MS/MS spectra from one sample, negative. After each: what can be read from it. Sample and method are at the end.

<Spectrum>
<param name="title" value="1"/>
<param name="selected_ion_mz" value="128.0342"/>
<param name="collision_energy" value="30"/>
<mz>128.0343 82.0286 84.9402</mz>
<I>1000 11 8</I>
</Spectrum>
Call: Composition C5H6NO3-; not identified further. A better scan would help confirm this. (p = 0.94). Retention time: 6.6 min.
Annotated peaks: 82.0286 C4H4NO- loss of CH2O2 | 128.0343 C5H6NO3- (precursor)

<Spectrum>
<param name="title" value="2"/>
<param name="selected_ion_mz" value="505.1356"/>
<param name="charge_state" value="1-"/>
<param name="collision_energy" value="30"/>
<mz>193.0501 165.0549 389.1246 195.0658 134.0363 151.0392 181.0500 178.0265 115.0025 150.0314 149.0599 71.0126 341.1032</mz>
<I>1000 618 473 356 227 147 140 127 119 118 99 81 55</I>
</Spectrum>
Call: Tentatively Feruloylmalate(4-O-8)Coniferyl alcohol-2, COc1cc(C(O)C(CO)Oc2ccc(C=CC(=O)OC(CC(=O)O)C(=O)O)cc2OC)ccc1O (C24H26O12, [M-H]-). (p = 0.65). Retention time: 6.6 min.
Annotated peaks: 71.0126 C3H3O2- | 115.0025 C4H3O4- | 149.0599 C9H9O2- | 151.0392 C8H7O3- | 165.0549 C9H9O3- | 181.0500 C9H9O4- | 193.0501 C10H9O4- | 195.0658 C10H11O4-
Possible structures for C24H26O12 [M-H]- (probability): 65% Feruloylmalate(4-O-8)Coniferyl alcohol-2, COc1cc(C(O)C(CO)Oc2ccc(C=CC(=O)OC(CC(=O)O)C(=O)O)cc2OC)ccc1O | 35% none of these

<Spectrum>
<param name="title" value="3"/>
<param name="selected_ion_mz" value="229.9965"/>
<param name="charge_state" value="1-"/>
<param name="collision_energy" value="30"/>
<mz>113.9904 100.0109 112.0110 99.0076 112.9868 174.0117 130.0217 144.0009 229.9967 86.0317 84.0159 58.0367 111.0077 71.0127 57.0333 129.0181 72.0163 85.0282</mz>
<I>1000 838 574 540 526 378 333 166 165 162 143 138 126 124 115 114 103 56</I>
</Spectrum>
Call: Low-mass fragments fit 111.0077 C5H3O3-, 99.0076 C4H3O3-, 71.0127 C3H3O2-. Retention time: 6.6 min.

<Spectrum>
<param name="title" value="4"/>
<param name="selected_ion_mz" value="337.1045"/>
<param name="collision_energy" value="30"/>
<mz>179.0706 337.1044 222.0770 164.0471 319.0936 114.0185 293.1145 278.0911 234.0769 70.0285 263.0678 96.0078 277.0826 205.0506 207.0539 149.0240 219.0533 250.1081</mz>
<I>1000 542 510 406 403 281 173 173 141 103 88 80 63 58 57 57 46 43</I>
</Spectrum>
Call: Low-mass fragments fit 114.0185 C4H4NO3-, 70.0285 C3H4NO-. Retention time: 6.6 min.

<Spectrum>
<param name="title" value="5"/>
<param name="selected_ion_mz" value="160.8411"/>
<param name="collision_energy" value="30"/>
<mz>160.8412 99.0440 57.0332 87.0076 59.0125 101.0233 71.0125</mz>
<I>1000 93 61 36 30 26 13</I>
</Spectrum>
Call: No annotation. Retention time: 6.6 min.

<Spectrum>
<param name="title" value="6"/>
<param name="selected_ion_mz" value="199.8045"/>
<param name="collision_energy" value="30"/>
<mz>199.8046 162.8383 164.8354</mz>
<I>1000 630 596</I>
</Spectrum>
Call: Likely inorganic or metal-containing ion. A better scan would help confirm this. (p = 0.78). Retention time: 6.7 min.

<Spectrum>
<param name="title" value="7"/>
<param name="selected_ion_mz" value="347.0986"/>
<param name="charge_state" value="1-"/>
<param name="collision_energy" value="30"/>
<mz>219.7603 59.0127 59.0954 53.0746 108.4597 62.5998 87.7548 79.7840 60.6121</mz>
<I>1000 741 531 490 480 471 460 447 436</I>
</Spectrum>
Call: Tentative composition C14H19O10-. Some main peaks are unassigned, so the spectrum may be mixed. Retention time: 6.7 min.

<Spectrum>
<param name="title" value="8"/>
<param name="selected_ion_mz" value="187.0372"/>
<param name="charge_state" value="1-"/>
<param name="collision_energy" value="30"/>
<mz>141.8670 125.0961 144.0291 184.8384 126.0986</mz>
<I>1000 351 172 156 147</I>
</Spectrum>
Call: Likely inorganic or metal-containing ion. A better scan would help confirm this. (p = 0.78). Retention time: 6.7 min.

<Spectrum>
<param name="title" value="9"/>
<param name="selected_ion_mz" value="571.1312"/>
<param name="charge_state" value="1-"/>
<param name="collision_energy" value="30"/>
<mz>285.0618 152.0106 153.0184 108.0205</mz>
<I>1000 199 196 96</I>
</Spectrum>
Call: Composition C24H27O16-; not identified further. Retention time: 6.7 min.

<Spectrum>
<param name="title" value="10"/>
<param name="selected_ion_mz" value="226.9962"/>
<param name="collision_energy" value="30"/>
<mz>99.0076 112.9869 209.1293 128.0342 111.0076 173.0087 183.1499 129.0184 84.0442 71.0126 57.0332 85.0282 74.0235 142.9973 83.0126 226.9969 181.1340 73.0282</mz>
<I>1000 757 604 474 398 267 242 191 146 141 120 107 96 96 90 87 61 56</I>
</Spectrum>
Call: Tentative composition C6H8ClO7-. (p = 0.59) The spectrum may be mixed. Retention time: 6.7 min.
Annotated peaks: 57.0332 C3H5O- | 71.0126 C3H3O2- | 73.0282 C3H5O2- | 83.0126 C4H3O2- | 85.0282 C4H5O2- | 99.0076 C4H3O3- | 111.0076 C5H3O3- | 112.9869 C4HO4- | 129.0184 C5H5O4- loss of CH3ClO3 | 142.9973 C5H3O5- loss of CH5ClO2 | 173.0087 C6H5O6- loss of H3ClO | 226.9969 C6H8ClO7- (precursor)
Possible structures for C6H8O7 [M+Cl]- (probability): 5% O=C1OC(C(O)CO)C(O)(O)C1=O (in silico) | 5% O=C1OC(C(O)CO)C2(O)OC12O | 3% 5-[(1S)-1,2-dihydroxyethyl]-3,3-dihydroxyoxolane-2,4-dione, O=C1OC(C(O)CO)C(=O)C1(O)O | 3% O=C1OC(C(O)CO)C(O)=C1OO | 3% 5-[(1S)-1,2-dihydroxyethyl]-3,4,5-trihydroxyfuran-2-one, O=C1OC(O)(C(O)CO)C(O)=C1O | 81% none of these

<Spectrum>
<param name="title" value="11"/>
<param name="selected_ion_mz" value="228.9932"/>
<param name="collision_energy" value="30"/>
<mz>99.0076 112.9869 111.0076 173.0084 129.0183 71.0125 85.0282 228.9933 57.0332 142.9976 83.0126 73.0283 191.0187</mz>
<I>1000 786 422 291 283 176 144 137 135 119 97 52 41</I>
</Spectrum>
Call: Ion C6H8ClO7-, likely [M-H]- of C6H9ClO7; structure open. The selected precursor is its M+2 isotope peak. (p = 0.75). Retention time: 6.7 min.

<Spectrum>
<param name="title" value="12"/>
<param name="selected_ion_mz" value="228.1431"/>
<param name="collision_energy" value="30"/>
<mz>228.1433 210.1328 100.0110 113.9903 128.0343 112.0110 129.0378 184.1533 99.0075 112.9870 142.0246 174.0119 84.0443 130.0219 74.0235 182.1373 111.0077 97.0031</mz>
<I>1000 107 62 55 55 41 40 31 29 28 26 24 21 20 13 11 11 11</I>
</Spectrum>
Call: Composition C11H19N2O3-; not identified further. The selected precursor is its M+1 isotope peak. Retention time: 6.7 min.

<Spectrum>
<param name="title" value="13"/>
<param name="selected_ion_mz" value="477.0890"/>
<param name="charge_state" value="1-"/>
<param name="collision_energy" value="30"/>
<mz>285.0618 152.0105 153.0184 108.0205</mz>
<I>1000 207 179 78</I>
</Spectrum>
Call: Candidate ion formulas, none certain: C19H25O10S2- (score 0.09, explains 100%). Retention time: 6.7 min.

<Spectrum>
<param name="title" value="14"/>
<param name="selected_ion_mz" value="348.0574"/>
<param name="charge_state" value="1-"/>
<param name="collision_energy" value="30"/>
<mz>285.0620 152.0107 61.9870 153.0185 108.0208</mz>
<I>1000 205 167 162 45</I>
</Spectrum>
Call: Unassigned. Retention time: 6.7 min.

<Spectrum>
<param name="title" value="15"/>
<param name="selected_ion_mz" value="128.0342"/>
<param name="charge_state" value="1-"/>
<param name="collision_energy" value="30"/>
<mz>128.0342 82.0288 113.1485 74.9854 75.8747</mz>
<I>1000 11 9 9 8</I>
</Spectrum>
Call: Tentative composition C5H6NO3-. A better scan would help confirm this. Retention time: 6.7 min.

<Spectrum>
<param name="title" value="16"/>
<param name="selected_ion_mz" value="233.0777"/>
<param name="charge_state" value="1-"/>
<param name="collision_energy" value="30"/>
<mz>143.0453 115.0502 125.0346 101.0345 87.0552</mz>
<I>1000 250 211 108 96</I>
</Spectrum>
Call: Tentatively O=CNCC(=O)NC1OC(CO)C(O)C1O (C8H14N2O6, [M-H]-). (p = 0.54). Retention time: 6.7 min.
Annotated peaks: 87.0552 C3H7N2O- | 101.0345 C3H5N2O2- | 115.0502 C4H7N2O2- | 125.0346 C5H5N2O2- | 143.0453 C5H7N2O3- loss of C3H6O3
Possible structures for C8H14N2O6 [M-H]- (probability): 54% O=CNCC(=O)NC1OC(CO)C(O)C1O | 3% NC(=O)CN(C=O)C1OC(CO)C(O)C1O | 3% O=CNCC(=O)NC1OCC(O)C(O)C1O (in silico) | 40% none of these

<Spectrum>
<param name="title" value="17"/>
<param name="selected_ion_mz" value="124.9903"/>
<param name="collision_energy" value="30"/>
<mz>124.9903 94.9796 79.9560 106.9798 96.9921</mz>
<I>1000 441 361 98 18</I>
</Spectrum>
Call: Likely inorganic or metal-containing ion. (p = 0.80). Retention time: 6.7 min.

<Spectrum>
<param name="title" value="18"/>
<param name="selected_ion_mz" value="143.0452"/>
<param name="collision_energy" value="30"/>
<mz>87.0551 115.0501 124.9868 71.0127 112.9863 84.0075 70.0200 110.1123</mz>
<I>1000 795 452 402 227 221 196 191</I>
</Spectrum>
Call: Precursor loses CO to 115.0501. Low-mass fragments fit 87.0551 C3H7N2O-, 84.0075 C3H2NO2-, 71.0127 C3H3O2-. Retention time: 6.8 min.

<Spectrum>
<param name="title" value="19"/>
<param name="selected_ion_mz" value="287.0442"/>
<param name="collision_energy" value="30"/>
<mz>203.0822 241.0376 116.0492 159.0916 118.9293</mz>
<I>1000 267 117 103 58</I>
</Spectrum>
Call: Precursor loses CH2O2 to 241.0376. Low-mass fragments fit 116.0492 C8H6N-. Candidate ion formulas, none certain: C11H12ClN2O5- (score 0.23, explains 84%). Retention time: 6.8 min.

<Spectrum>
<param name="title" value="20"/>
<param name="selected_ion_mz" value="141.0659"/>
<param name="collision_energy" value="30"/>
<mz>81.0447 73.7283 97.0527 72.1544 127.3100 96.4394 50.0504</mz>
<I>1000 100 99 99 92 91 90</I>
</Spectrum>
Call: Tentative composition C6H9N2O2-. (p = 0.51). Retention time: 6.8 min.
Annotated peaks: 81.0447 C4H5N2- loss of C2H4O2

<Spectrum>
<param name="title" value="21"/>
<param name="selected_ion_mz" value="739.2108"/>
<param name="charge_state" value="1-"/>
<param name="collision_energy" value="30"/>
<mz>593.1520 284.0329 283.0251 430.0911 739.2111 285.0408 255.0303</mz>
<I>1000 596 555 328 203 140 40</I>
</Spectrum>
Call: Composition C33H39O19-; not identified further. Retention time: 6.8 min.

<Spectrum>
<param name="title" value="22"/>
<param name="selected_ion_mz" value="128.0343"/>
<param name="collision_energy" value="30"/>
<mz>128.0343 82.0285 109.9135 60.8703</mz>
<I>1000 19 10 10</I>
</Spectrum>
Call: Composition C5H6NO3-; not identified further. A better scan would help confirm this. Retention time: 6.8 min.

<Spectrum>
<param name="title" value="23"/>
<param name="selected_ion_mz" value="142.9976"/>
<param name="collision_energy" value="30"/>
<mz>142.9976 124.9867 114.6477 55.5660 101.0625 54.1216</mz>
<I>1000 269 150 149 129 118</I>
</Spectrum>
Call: Tentative composition C5H3O5-. A better scan would help confirm this. Retention time: 6.8 min.

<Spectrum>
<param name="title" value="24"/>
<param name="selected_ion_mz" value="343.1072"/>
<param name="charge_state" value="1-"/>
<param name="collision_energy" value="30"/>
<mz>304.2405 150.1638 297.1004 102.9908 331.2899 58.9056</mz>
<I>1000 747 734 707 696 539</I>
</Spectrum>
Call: Tentative composition C12H23O9S-. A better scan would help confirm this. Some main peaks are unassigned, so the spectrum may be mixed. Retention time: 6.8 min.

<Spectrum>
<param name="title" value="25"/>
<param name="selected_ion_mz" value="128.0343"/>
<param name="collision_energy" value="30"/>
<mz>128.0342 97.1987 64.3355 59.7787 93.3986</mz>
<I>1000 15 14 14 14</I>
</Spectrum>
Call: Composition C5H6NO3-; not identified further. A better scan would help confirm this. Retention time: 6.8 min.

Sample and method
Organism: Arabidopsis thaliana
MS platform: Thermo Q Exactive HF hybrid Orbitrap
Sample: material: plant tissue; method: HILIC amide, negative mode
Study: Arabidopsis Nit1 knockout metabolomics
